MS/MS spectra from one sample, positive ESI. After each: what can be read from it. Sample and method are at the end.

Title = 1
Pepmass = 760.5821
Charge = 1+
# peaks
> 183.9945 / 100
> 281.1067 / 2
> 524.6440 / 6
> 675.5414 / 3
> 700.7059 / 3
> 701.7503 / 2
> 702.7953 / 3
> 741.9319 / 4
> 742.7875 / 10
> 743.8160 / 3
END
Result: Probably PC 34:1, C42H82NO8P, as [M+H]+. A better scan would help confirm this. Confidence 0.71. Elutes at 76.1 min.

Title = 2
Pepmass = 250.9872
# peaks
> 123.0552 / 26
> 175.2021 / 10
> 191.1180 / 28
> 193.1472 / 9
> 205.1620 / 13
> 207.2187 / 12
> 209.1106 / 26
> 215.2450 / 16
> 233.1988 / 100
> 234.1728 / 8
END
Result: Likely inorganic or metal-containing ion. A better scan would help confirm this. Confidence 0.78. Elutes at 76.1 min.

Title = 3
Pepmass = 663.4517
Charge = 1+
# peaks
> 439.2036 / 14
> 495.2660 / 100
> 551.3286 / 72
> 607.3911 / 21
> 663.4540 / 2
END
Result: [M+H]+ of C42H63O4P; best candidate, uncertain: Tris(2,4-di-tert-butylphenyl)phosphate, CC(C)(C)c1ccc(OP(=O)(Oc2ccc(C(C)(C)C)cc2C(C)(C)C)Oc2ccc(C(C)(C)C)cc2C(C)(C)C)c(C(C)(C)C)c1. Confidence 0.54. Elutes at 76.1 min.
Possible structures for C42H63O4P [M+H]+ (probability): 54% Tris(2,4-di-tert-butylphenyl)phosphate, CC(C)(C)c1ccc(OP(=O)(Oc2ccc(C(C)(C)C)cc2C(C)(C)C)Oc2ccc(C(C)(C)C)cc2C(C)(C)C)c(C(C)(C)C)c1; 4% tris(3,5-ditert-butylphenyl) phosphate, CC(C)(C)c1cc(OP(=O)(Oc2cc(C(C)(C)C)cc(C(C)(C)C)c2)Oc2cc(C(C)(C)C)cc(C(C)(C)C)c2)cc(C(C)(C)C)c1; 42% not listed
Annotated peaks: 439.2036: C26H32O4P+; 495.2660: C30H40O4P+; 551.3286: C34H48O4P+; 607.3911: C38H56O4P+ (loss of C4H8); 663.4540: C42H64O4P+ precursor

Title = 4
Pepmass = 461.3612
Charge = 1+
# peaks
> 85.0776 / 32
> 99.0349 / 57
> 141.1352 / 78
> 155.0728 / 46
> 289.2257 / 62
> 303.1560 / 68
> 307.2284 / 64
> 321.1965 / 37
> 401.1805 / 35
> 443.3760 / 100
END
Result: Ion formula probably C29H49O4+. A better scan would help confirm this. Some main peaks are unassigned, so the spectrum may be mixed. Elutes at 76.3 min.

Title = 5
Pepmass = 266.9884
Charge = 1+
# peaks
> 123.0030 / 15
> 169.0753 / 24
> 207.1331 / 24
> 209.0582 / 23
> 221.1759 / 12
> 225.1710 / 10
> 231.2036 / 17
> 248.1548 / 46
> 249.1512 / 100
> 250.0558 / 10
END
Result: Likely inorganic or metal-containing ion. A better scan would help confirm this. Confidence 0.78. Elutes at 76.3 min.

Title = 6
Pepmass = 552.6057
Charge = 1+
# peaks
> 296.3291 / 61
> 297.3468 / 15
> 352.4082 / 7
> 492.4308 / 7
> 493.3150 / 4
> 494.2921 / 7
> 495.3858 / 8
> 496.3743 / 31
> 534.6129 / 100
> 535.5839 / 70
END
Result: Ion formula probably C37H78NO+. Elutes at 76.4 min.

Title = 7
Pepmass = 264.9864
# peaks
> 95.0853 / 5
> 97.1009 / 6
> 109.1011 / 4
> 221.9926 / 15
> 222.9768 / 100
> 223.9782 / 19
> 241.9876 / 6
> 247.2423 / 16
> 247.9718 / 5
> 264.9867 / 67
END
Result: Precursor loses C2H2O to 222.9768. Elutes at 76.4 min.

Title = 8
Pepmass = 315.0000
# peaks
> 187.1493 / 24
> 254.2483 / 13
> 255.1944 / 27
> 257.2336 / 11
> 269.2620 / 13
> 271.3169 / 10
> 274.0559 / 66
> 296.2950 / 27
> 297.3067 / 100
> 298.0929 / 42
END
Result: Likely inorganic or metal-containing ion. A better scan would help confirm this. Confidence 0.78. Elutes at 76.5 min.

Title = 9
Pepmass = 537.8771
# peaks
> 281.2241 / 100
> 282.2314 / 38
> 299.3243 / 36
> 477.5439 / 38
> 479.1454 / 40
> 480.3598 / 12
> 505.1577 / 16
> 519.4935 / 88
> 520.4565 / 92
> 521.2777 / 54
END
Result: Likely inorganic or metal-containing ion. A better scan would help confirm this. Confidence 0.78. Elutes at 76.6 min.

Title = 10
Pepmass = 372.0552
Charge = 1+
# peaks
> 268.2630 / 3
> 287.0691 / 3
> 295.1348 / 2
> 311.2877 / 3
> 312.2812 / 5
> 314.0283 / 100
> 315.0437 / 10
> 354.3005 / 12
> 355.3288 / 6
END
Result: Likely inorganic or metal-containing ion. A better scan would help confirm this. Confidence 0.78. Elutes at 76.7 min.

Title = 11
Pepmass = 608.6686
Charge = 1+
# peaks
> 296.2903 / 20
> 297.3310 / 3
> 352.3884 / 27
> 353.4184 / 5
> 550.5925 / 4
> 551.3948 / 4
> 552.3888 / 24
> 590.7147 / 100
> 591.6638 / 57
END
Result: Likely inorganic or metal-containing ion. Confidence 0.80. Elutes at 76.7 min.

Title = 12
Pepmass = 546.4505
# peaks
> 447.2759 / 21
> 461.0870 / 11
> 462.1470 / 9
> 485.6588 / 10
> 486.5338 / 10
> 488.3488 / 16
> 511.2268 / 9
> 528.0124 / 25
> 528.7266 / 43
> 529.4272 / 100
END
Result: Ion formula probably C34H60NO4+. Elutes at 76.8 min.

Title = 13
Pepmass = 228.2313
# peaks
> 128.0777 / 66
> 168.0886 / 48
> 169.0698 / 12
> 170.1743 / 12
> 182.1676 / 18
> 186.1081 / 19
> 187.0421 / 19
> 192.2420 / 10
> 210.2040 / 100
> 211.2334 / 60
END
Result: Ion formula probably C14H30NO+. Some main peaks are unassigned, so the spectrum may be mixed. Elutes at 76.8 min.

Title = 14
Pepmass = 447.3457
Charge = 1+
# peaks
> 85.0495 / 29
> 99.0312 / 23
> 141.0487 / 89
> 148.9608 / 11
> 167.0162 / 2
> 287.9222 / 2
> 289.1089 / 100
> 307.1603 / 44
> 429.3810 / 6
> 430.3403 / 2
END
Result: Ion formula probably C28H47O4+. A better scan would help confirm this. Some main peaks are unassigned, so the spectrum may be mixed. Elutes at 76.9 min.

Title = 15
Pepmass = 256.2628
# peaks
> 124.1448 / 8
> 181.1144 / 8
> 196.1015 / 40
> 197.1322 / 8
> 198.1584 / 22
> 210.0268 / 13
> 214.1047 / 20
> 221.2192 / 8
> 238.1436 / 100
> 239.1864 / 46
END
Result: Ion formula probably C16H34NO+. A better scan would help confirm this. Some main peaks are unassigned, so the spectrum may be mixed. Elutes at 76.9 min.

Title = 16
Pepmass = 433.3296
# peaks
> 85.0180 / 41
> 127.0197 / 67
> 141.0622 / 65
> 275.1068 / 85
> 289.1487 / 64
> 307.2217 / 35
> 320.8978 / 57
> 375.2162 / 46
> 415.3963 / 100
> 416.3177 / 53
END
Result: Ion formula probably C27H45O4+. A better scan would help confirm this. Some main peaks are unassigned, so the spectrum may be mixed. Elutes at 76.9 min.

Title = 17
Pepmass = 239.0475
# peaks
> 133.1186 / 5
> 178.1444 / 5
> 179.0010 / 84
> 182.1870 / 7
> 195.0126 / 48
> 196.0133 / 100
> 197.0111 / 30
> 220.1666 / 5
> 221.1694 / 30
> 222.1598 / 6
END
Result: Likely inorganic or metal-containing ion. A better scan would help confirm this. Confidence 0.78. Elutes at 77.0 min.

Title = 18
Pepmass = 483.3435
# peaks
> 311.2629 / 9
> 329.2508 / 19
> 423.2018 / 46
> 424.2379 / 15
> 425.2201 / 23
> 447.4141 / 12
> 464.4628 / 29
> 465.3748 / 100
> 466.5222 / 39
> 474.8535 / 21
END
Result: Ion formula probably C29H48NaO4+. This ion alone may not settle the call. Elutes at 77.1 min.

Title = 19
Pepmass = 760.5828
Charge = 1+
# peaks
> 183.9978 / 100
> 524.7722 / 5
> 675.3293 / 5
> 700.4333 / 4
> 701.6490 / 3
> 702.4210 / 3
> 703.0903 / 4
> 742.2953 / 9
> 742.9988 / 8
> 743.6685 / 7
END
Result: Composition C42H83NO8P+; not identified further. A better scan would help confirm this. Some main peaks are unassigned, so the spectrum may be mixed. Elutes at 77.2 min.

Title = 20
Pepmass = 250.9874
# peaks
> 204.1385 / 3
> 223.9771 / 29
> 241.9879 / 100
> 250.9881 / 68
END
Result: Likely inorganic or metal-containing ion. Confidence 0.80. Elutes at 77.2 min.

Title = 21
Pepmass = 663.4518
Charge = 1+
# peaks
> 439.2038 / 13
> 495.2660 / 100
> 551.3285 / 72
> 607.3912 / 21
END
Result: [M+H]+ of C42H63O4P; best candidate, uncertain: Tris(2,4-di-tert-butylphenyl)phosphate, CC(C)(C)c1ccc(OP(=O)(Oc2ccc(C(C)(C)C)cc2C(C)(C)C)Oc2ccc(C(C)(C)C)cc2C(C)(C)C)c(C(C)(C)C)c1. Likely class: Organic phosphoric acids and derivatives. Confidence 0.54. Elutes at 77.3 min.
Possible structures for C42H63O4P [M+H]+ (probability): 54% Tris(2,4-di-tert-butylphenyl)phosphate, CC(C)(C)c1ccc(OP(=O)(Oc2ccc(C(C)(C)C)cc2C(C)(C)C)Oc2ccc(C(C)(C)C)cc2C(C)(C)C)c(C(C)(C)C)c1; 4% tris(3,5-ditert-butylphenyl) phosphate, CC(C)(C)c1cc(OP(=O)(Oc2cc(C(C)(C)C)cc(C(C)(C)C)c2)Oc2cc(C(C)(C)C)cc(C(C)(C)C)c2)cc(C(C)(C)C)c1; 42% not listed
Annotated peaks: 439.2038: C26H32O4P+; 495.2660: C30H40O4P+; 551.3285: C34H48O4P+; 607.3912: C38H56O4P+ (loss of C4H8)

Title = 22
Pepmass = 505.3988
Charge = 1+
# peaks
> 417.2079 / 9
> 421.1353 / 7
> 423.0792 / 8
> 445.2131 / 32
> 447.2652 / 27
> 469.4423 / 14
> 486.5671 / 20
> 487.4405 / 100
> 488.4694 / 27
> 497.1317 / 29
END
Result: Ion formula probably C30H53N2O4+. A better scan would help confirm this. Some main peaks are unassigned, so the spectrum may be mixed. Elutes at 77.3 min.

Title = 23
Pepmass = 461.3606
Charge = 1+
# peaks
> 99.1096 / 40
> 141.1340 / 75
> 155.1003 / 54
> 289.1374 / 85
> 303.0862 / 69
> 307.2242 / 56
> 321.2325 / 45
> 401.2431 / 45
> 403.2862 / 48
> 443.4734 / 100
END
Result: Composition C29H49O4+; not identified further. A better scan would help confirm this. Some main peaks are unassigned, so the spectrum may be mixed. Elutes at 77.3 min.

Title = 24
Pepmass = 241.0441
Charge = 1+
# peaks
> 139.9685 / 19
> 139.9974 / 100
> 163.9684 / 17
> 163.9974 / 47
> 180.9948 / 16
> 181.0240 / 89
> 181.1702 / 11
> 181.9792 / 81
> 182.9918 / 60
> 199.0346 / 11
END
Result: Likely inorganic or metal-containing ion. A better scan would help confirm this. Confidence 0.78. Elutes at 77.3 min.

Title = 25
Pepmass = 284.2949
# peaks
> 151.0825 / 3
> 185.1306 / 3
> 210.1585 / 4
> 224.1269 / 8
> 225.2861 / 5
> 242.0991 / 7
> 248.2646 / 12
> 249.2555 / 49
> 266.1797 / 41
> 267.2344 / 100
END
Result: Ion formula probably C18H38NO+. A better scan would help confirm this. Some main peaks are unassigned, so the spectrum may be mixed. Elutes at 77.4 min.

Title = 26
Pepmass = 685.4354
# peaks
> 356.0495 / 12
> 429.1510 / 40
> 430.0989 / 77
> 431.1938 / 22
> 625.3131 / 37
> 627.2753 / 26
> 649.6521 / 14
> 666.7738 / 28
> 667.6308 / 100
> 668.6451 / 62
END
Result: Ion formula probably C42H63NaO4P+. This ion alone may not settle the call. Elutes at 77.4 min.

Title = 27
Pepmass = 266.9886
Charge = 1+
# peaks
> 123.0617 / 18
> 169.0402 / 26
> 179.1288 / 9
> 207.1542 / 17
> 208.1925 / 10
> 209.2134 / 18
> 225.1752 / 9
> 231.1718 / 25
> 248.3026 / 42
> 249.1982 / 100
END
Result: Likely inorganic or metal-containing ion. A better scan would help confirm this. Confidence 0.78. Elutes at 77.5 min.

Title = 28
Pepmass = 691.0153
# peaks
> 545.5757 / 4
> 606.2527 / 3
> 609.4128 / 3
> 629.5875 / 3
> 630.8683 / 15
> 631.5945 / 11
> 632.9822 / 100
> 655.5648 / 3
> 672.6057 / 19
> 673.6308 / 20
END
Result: Likely inorganic or metal-containing ion. A better scan would help confirm this. Confidence 0.78. Elutes at 77.7 min.

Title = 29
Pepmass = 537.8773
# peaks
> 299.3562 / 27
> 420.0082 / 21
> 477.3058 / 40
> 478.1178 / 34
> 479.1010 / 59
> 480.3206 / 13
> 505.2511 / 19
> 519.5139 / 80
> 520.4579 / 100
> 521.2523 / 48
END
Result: Likely inorganic or metal-containing ion. A better scan would help confirm this. Confidence 0.78. Elutes at 77.7 min.

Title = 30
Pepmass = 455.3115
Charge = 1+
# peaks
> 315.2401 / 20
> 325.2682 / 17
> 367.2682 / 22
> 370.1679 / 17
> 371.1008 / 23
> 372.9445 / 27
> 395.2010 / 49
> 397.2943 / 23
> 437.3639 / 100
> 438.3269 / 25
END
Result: Ion formula probably C27H44NaO4+. This ion alone may not settle the call. Elutes at 77.7 min.

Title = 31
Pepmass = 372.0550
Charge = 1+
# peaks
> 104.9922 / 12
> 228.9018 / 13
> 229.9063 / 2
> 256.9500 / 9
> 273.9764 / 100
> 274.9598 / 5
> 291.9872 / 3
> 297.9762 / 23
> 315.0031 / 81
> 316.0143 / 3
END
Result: Likely inorganic or metal-containing ion. Confidence 0.80. Elutes at 77.7 min.

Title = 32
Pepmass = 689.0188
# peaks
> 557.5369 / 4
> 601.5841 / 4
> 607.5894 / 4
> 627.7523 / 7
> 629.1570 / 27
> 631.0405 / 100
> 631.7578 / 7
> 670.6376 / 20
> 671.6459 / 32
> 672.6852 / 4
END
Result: Likely inorganic or metal-containing ion. A better scan would help confirm this. Confidence 0.78. Elutes at 77.8 min.

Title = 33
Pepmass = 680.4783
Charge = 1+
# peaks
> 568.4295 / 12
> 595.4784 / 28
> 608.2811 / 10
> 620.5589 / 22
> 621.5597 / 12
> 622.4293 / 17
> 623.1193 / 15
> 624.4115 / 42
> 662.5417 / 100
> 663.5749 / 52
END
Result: Ion formula probably C42H67NO4P+. This ion alone may not settle the call. Elutes at 77.8 min.

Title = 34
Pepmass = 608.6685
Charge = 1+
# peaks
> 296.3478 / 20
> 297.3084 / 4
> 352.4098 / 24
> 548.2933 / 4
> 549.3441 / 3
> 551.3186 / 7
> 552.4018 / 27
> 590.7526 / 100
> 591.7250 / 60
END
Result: Composition C41H86NO+; not identified further. A better scan would help confirm this. Elutes at 77.9 min.

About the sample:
Species: Homo sapiens
Instrument: LTQ Orbitrap Velos
Study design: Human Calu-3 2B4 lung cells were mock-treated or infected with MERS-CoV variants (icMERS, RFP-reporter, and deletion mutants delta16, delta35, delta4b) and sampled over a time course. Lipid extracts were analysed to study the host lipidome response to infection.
Material: Calu-3 2B4 cells
Treatment: MERS-CoV delta4b mutant infection
Time: 18 hours
Method: lipidomics, positive mode
Dataset: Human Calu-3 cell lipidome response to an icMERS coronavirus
